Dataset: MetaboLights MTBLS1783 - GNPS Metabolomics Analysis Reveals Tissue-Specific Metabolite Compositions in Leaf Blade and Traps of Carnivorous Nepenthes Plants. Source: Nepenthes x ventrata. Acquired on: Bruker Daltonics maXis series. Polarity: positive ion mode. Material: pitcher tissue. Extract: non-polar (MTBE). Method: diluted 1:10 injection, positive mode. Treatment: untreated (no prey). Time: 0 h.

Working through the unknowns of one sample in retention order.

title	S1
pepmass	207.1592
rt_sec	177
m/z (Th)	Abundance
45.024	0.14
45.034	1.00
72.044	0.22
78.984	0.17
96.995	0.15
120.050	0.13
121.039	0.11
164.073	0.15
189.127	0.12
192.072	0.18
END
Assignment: C10H23O4+; most likely C10H22O4 as [M+H]+. No structure assigned. Much of the strong signal is not assigned to this ion.

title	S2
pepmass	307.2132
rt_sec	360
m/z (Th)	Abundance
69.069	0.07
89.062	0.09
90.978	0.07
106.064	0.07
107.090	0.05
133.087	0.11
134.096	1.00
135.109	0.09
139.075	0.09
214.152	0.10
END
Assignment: Fragments with one fitting formula: 134.096 C9H12N+, 69.069 C5H9+.

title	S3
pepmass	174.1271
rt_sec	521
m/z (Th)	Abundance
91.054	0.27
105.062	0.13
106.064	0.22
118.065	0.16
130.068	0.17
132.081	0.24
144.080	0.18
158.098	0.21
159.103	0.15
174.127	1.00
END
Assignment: C12H16N+; most likely C12H15N as [M+H]+. No structure assigned.

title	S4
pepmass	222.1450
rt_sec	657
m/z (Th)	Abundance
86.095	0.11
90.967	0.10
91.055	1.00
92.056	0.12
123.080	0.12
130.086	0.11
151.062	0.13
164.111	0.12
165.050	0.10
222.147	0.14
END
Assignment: Fragments with one fitting formula: 86.095 C5H12N+.

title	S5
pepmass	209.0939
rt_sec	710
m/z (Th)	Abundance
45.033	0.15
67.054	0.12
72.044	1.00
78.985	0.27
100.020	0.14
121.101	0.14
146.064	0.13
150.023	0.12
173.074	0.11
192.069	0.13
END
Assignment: Tentative formulas, best first: C7H17N2O3S+, score 0.75. If right, neutral C7H16N2O3S, [M+H]+. Assuming C7H17N2O3S+: peaks explained: 192.069 C7H14NO3S+, 173.074 C7H13N2OS+, 146.064 C6H12NOS+, 100.020 C4H6NS+, 78.985 CH3O2S+, 72.044 C3H6NO+, 67.054 C5H7+, 45.033 C2H5O+. Precursor loses NH3 to 192.069, 2 H2O to 173.074.

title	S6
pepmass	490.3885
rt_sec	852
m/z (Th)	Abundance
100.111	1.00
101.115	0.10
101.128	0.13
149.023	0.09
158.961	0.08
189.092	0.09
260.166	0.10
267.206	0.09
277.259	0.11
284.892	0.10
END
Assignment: Fragments with one fitting formula: 100.111 C6H14N+.

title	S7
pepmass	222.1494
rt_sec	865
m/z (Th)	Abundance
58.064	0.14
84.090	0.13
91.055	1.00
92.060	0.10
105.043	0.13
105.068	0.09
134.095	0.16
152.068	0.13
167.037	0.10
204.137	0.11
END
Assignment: Ion formula probably C13H20NO2+.
Peak formulas, by exact mass: 58.064: C3H8N+; 91.055: C7H7+; 134.095: C9H12N+; 204.137: C13H18NO+

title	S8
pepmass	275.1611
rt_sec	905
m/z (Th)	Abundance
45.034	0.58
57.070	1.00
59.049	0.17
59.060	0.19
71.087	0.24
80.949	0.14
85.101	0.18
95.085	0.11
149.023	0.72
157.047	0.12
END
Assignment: Ion formula probably C17H23O3+. The call may need more than this one scan.
Peak formulas, by exact mass: 45.034: C2H5O+; 57.070: C4H9+; 59.049: C3H7O+; 71.087: C5H11+; 85.101: C6H13+; 95.085: C7H11+; 149.023: C8H5O3+

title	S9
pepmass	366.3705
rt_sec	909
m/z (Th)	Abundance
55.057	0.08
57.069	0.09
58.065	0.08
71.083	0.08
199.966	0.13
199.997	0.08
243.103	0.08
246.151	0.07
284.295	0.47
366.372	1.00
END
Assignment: Tentative formulas, best first: C24H48NO+, score 0.44. Fragments with one fitting formula: 58.065 C3H8N+, 57.069 C4H9+.

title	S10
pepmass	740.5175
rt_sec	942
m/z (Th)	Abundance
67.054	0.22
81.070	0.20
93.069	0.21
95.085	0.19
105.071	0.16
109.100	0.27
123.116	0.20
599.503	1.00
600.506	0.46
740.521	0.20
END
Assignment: Ion formula probably C41H75NO8P+.
Peak formulas, by exact mass: 67.054: C5H7+; 81.070: C6H9+; 93.069: C7H9+; 95.085: C7H11+; 105.071: C8H9+; 109.100: C8H13+; 123.116: C9H15+; 599.503: C39H67O4+; 740.521: precursor

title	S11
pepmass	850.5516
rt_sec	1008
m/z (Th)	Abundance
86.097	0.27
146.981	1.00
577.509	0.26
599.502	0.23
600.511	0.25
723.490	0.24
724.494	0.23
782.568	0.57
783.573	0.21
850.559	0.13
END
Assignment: Fragments with one fitting formula: 86.097 C5H12N+. Possible markers: 86.097 (leucine or isoleucine immonium).

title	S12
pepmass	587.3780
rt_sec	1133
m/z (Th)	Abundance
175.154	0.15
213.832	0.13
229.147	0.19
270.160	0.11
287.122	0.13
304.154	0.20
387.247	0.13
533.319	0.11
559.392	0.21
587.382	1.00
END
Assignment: Unassigned.

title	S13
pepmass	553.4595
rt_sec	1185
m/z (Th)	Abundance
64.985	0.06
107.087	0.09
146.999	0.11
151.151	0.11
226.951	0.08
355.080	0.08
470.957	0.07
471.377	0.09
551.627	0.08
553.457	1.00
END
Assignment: Ion formula C35H62NaO3+; adduct and structure open. This ion alone may not settle the call.

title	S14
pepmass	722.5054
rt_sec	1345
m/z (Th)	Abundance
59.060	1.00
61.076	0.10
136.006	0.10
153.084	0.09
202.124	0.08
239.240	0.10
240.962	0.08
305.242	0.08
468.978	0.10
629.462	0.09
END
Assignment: Fragments with one fitting formula: 61.076 C2H9N2+, 59.060 C2H7N2+.

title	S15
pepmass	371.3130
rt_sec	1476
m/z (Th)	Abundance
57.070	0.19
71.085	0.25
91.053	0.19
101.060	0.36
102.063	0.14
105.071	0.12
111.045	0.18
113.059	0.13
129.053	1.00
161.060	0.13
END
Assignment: Ion formula probably C22H43O4+.
Peak formulas, by exact mass: 57.070: C4H9+; 71.085: C5H11+; 101.060: C5H9O2+; 105.071: C8H9+; 113.059: C6H9O2+; 129.053: C6H9O3+

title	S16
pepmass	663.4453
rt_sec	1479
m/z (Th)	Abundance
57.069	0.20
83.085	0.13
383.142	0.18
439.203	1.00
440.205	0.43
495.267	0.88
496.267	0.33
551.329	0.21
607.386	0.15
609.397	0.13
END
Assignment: Precursor loses C4H8 to 607.386. Fragments with one fitting formula: 83.085 C6H11+, 57.069 C4H9+.

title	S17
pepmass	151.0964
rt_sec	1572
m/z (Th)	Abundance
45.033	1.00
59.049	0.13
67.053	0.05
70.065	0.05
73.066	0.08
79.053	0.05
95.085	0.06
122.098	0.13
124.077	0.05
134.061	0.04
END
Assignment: C6H15O4+; most likely C6H14O4 as [M+H]+. No structure assigned.
Peak formulas, by exact mass: 45.033: C2H5O+; 59.049: C3H7O+; 67.053: C5H7+; 73.066: C4H9O+; 79.053: C6H7+
